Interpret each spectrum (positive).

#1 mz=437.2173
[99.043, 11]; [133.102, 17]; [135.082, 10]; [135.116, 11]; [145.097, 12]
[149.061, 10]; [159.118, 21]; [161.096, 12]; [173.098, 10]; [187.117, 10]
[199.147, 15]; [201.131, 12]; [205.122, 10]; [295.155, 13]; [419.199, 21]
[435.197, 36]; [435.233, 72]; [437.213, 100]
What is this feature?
Fragments with one fitting formula: 135.116 C10H15+. RT = 233 s

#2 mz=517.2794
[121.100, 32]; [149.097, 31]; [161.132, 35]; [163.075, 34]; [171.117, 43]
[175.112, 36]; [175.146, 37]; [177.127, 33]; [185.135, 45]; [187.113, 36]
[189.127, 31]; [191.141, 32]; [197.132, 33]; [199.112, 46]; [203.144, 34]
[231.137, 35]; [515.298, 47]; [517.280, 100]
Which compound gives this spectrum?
Tentative composition C29H41O8+. RT = 252 s

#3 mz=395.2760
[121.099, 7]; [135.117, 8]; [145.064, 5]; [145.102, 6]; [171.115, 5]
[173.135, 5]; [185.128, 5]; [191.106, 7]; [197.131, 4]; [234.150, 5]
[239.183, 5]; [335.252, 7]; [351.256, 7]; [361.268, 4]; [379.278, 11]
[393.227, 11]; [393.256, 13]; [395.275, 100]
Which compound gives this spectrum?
Fragments with one fitting formula: 135.117 C10H15+. RT = 276 s

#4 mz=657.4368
[149.059, 8] [C9H9O2+]; [161.080, 4] [C7H13O4+]; [163.111, 18] [C11H15O+]; [205.122, 5] [C13H17O2+]; [219.174, 15] [C15H23O+]
[267.122, 100] [C14H19O5+]; [268.127, 15]; [269.129, 3]; [323.185, 85] [C18H27O5+]; [324.189, 17]
[379.246, 3]; [415.175, 19] [C23H27O7+]; [416.177, 6]; [433.185, 7] [C23H29O8+]; [471.235, 14] [C27H35O7+]
[472.238, 4]; [527.301, 13] [C31H43O7+]; [528.304, 5]
What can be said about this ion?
Tentatively CC(C)(C)c1cc(CCC(=O)OCC(CO)(CO)COC(=O)CCc2cc(C(C)(C)C)c(O)c(C(C)(C)C)c2)cc(C(C)(C)C)c1O (C39H60O8, [M+H]+). Likely class: Benzene and substituted derivatives. (p = 0.65). RT = 447 s.
Chance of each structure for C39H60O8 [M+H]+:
CC(C)(C)c1cc(CCC(=O)OCC(CO)(CO)COC(=O)CCc2cc(C(C)(C)C)c(O)c(C(C)(C)C)c2)cc(C(C)(C)C)c1O (65%)
CC(C)(C)c1cc(CCC(=O)OCC(C)(COC(=O)CCc2cc(C(C)(C)C)c(O)c(C(C)(C)C)c2)C(O)O)cc(C(C)(C)C)c1O (7%)
not listed (28%)

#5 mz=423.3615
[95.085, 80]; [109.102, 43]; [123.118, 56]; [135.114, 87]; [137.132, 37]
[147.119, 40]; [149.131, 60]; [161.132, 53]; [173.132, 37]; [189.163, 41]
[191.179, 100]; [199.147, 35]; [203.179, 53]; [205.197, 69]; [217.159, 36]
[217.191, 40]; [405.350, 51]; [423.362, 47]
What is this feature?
Composition C30H47O+; not identified further. RT = 484 s

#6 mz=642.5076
[119.086, 13] [C9H11+]; [125.060, 15] [C7H9O2+]; [135.118, 19] [C10H15+]; [137.072, 17]; [138.056, 16]
[147.121, 12]; [163.111, 13] [C11H15O+]; [171.115, 13]; [181.118, 15]; [183.104, 12] [C13H13N+•]
[184.061, 17] [C8H10NO4+]; [203.177, 13]; [285.103, 12]; [296.186, 66] [C16H26NO4+]; [314.199, 25]
[409.349, 24]; [411.363, 100] [C29H47O+]; [412.357, 43] [C28H46NO+]
What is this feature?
Tentative composition C40H68NO5+. (p = 0.58). RT = 544 s

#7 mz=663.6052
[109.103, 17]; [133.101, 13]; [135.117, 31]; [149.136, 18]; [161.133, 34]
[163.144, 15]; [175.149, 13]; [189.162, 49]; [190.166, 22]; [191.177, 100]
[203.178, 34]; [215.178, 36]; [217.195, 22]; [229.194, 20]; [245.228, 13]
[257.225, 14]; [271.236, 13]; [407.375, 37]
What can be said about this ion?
Composition C46H79O2+; not identified further. RT = 718 s

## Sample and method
Species: Atta texana
Instrument: maXis
Sample: material: fungus garden; extract: dichloromethane-methanol (2:1); setting: fungus garden layer D; method: C18 reversed phase LC, maXis Q-TOF, ESI positive
Title: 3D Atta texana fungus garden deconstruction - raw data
Keywords: Atta texana, Fungus-growing Atta texana
